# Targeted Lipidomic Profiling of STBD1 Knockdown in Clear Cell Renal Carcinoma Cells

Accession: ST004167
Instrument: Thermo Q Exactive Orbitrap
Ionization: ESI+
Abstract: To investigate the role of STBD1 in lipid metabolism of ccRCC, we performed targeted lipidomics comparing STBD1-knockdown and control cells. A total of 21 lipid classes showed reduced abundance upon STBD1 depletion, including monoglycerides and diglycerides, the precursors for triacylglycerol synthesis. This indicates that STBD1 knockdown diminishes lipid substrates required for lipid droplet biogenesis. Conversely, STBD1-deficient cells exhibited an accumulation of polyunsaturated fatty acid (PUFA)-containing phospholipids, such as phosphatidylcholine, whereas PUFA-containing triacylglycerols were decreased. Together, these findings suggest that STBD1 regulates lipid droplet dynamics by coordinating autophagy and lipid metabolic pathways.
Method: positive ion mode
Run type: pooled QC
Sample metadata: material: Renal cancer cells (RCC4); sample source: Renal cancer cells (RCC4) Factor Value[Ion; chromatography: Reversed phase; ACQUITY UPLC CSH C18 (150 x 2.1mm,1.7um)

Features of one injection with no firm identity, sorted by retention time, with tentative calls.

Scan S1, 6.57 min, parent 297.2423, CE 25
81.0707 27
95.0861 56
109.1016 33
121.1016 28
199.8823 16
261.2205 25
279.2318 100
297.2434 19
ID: Ion formula C18H33O3+; adduct and structure open.
Assigned peaks: 297.2434 C18H33O3+ precursor | 121.1016 C9H13+ | 109.1016 C8H13+ | 95.0861 C7H11+ | 81.0707 C6H9+

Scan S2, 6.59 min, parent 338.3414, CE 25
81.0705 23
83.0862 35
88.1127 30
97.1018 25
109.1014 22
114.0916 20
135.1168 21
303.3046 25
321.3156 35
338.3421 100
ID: C22H44NO+; most likely C22H43NO as [M+H]+. No structure assigned.
Assigned peaks: 338.3421 C22H44NO+ precursor | 135.1168 C10H15+ | 114.0916 C6H12NO+ | 109.1014 C8H13+ | 97.1018 C7H13+ | 88.1127 C5H14N+ | 83.0862 C6H11+ | 81.0705 C6H9+

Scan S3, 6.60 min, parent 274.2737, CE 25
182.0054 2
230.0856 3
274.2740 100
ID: Best ion formula, uncertain: C16H36NO2+. A better scan would help confirm this.

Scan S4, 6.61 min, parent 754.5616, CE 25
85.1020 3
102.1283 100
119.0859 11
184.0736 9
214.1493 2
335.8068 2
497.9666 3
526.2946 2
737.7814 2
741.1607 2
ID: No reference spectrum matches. Tentative formulas, best first: C46H76NO7+ 0.77. If right, neutral C46H75NO7, [M+H]+. Under C46H76NO7+: assigned ions: 119.0859 C9H11+, 102.1283 C6H16N+.

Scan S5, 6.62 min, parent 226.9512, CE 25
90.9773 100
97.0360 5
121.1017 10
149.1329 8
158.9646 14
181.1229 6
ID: Probably not a sample metabolite as such: salt cluster ion, C3HO4F3Na3+. A better scan would help confirm this.

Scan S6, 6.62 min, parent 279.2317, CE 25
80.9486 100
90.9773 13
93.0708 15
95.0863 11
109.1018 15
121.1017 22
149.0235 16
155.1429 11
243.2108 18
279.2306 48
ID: Ion formula C18H31O2+; adduct and structure open.

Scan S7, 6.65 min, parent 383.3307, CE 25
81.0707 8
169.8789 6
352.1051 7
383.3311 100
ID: Best ion formula, uncertain: C27H43O+. A better scan would help confirm this.

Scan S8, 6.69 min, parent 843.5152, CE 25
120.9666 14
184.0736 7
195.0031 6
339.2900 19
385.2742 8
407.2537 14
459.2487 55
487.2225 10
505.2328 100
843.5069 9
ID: Ion formula C46H77NaO10P+; adduct and structure open.

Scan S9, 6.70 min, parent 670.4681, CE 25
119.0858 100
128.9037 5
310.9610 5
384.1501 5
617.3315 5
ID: Best ion formula, uncertain: C40H64NO7+.
Assigned peaks: 119.0858 C9H11+

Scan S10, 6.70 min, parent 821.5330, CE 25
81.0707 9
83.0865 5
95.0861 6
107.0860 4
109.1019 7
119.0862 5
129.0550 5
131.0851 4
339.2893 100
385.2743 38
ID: Best ion formula, uncertain: C46H78O10P+.

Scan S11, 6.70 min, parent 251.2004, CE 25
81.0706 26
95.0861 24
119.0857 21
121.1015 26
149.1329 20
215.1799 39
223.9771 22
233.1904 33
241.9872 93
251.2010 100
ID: Ion formula C16H27O2+; adduct and structure open.
Assigned peaks: 251.2010 C16H27O2+ precursor | 233.1904 C16H25O+ (H2O lost) | 215.1799 C16H23+ (2 H2O lost) | 149.1329 C11H17+ | 121.1015 C9H13+ | 119.0857 C9H11+ | 95.0861 C7H11+ | 81.0706 C6H9+

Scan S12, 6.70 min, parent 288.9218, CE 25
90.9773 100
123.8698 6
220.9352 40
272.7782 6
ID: Reads as inorganic or metal-containing ion.

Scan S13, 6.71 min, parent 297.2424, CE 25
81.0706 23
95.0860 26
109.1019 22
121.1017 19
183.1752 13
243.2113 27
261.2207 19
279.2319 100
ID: Ion formula C18H33O3+; adduct and structure open.
Assigned peaks: 243.2113 C18H27+ (3 H2O lost) | 183.1752 C12H23O+ | 121.1017 C9H13+ | 109.1019 C8H13+ | 95.0860 C7H11+ | 81.0706 C6H9+

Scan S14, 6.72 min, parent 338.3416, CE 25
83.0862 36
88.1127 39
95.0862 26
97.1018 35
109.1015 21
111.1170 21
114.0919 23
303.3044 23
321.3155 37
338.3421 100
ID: C22H44NO+; most likely C22H43NO as [M+H]+. No structure assigned. Class: Fatty Acyls.
Assigned peaks: 338.3421 C22H44NO+ precursor | 114.0919 C6H12NO+ | 111.1170 C8H15+ | 109.1015 C8H13+ | 97.1018 C7H13+ | 95.0862 C7H11+ | 88.1127 C5H14N+ | 83.0862 C6H11+

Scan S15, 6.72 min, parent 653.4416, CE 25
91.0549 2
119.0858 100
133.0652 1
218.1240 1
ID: Best ion formula, uncertain: C40H61O7+. Another ion of the same compound would help confirm this.
Assigned peaks: 119.0858 C9H11+

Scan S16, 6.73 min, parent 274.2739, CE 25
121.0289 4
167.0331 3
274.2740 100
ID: Best ion formula, uncertain: C16H36NO2+. A better scan would help confirm this.

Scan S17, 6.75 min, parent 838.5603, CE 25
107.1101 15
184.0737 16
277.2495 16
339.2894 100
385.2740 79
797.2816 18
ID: Ion formula C46H81NO10P+; adduct and structure open.

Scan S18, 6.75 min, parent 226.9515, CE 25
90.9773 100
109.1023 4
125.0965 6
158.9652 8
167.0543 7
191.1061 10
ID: Probably not a sample metabolite as such: salt cluster ion, C3HO4F3Na3+.

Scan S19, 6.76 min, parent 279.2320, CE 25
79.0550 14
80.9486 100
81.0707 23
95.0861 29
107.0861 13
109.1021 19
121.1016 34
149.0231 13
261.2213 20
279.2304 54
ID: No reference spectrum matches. No formula scored well. Fragments with one fitting formula: 121.1016 C9H13+, 109.1021 C8H13+, 107.0861 C8H11+, 95.0861 C7H11+, 81.0707 C6H9+, 79.0550 C6H7+. The spectrum may be mixed.

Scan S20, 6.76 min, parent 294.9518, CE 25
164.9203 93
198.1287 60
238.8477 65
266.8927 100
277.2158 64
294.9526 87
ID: Reads as inorganic or metal-containing ion. The spectrum may be mixed.

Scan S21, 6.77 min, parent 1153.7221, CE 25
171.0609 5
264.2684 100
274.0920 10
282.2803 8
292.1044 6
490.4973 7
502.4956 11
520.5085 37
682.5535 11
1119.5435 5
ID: Ion formula C57H105N2O21+; adduct and structure open. A better scan would help confirm this.

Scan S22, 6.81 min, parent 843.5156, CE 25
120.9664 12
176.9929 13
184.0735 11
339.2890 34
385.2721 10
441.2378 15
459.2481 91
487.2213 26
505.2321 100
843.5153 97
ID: Ion formula C46H77NaO10P+; adduct and structure open.
Assigned peaks: 843.5153 C46H77NaO10P+ precursor | 339.2890 C19H40NaO3+ | 184.0735 C9H12O4+• | 176.9929 C3H7NaO5P+

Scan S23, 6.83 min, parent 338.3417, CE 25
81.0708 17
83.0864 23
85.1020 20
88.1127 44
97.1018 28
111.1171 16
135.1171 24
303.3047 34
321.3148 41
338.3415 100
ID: C22H44NO+; most likely C22H43NO as [M+H]+. No structure assigned.
Assigned peaks: 338.3415 C22H44NO+ precursor | 135.1171 C10H15+ | 111.1171 C8H15+ | 97.1018 C7H13+ | 88.1127 C5H14N+ | 85.1020 C6H13+ | 83.0864 C6H11+ | 81.0708 C6H9+

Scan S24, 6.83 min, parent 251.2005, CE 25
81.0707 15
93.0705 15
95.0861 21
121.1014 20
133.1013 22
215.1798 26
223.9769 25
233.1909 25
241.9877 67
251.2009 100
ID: Ion formula C16H27O2+; adduct and structure open.
Assigned peaks: 251.2009 C16H27O2+ precursor | 233.1909 C16H25O+ (H2O lost) | 215.1798 C16H23+ (2 H2O lost) | 133.1013 C10H13+ | 121.1014 C9H13+ | 95.0861 C7H11+ | 93.0705 C7H9+ | 81.0707 C6H9+

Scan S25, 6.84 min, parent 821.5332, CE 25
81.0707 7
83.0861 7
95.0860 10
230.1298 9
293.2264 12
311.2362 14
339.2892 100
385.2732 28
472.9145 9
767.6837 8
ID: Ion formula C46H78O10P+; adduct and structure open.

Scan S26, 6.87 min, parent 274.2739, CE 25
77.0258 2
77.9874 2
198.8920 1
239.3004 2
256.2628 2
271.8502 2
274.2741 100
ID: Best ion formula, uncertain: C16H36NO2+. A better scan would help confirm this.

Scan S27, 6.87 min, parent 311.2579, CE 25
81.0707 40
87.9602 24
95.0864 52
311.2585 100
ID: Best ion formula, uncertain: C19H35O3+.
Assigned peaks: 311.2585 C19H35O3+ precursor | 95.0864 C7H11+ | 81.0707 C6H9+
Possible structures for C19H34O3 [M+H]+ (probability): 2-Hydroxysterculic acid, CCCCCCCCC1=C(CCCCCCC(O)C(=O)O)C1, p=0.21 | not listed, p=0.79

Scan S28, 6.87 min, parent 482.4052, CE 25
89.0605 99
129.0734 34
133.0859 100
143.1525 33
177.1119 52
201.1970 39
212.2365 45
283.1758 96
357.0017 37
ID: C25H56NO7+; most likely C25H52O7 as [M+NH4]+. No structure assigned. A better scan would help confirm this.
Assigned peaks: 283.1758 C12H27O7+
Possible structures for C25H52O7 [M+NH4]+ (probability): CCCCCCCCCCCCCOCCOCCOCCOCCOCCOCCO, p=0.23 | CCCCCCCCCCCC(C)OCCOCCOCCOCCOCCOCCO (in silico), p=0.05 | not listed, p=0.72

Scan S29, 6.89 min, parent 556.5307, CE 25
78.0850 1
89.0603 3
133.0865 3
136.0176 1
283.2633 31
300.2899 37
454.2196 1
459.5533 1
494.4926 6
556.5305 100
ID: Best ion formula, uncertain: C34H70NO4+.

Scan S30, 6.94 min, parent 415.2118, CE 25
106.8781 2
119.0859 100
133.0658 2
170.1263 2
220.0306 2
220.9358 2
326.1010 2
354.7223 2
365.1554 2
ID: Best ion formula, uncertain: C24H31O6+.
Assigned peaks: 119.0859 C9H11+
Possible structures (probability): Schizandrin, COc1cc2c(c(OC)c1OC)-c1c(cc(OC)c(OC)c1OC)CC(C)(O)C(C)C2 as [M+H-H2O]+, p=0.30 | CCc1ccc(C2OC3COC(c4ccc(CC)cc4)OC3C(C(O)CO)O2)cc1 as [M+H]+, p=0.03 | not listed, p=0.67
